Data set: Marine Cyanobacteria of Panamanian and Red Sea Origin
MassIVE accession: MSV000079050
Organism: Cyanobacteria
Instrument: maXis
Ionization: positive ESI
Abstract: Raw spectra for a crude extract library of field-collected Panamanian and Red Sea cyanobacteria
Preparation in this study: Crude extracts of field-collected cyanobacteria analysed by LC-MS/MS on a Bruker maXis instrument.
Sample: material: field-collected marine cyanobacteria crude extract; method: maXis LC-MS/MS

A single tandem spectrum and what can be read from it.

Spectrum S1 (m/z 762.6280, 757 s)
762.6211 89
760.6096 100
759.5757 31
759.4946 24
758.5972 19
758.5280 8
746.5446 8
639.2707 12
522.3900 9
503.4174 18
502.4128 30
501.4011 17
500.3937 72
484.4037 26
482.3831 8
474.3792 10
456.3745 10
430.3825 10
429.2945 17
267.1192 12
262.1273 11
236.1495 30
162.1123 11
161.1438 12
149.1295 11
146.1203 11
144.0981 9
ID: Ion formula probably C44H85NNaO7+. Another ion of the same compound would help confirm this.
Peak assignments: 162.1123 C7H16NO3+; 236.1495 C10H22NO5+; 474.3792 C26H52NO6+; 484.4037 C28H54NO5+; 502.4128 C28H56NO6+; 762.6211 precursor
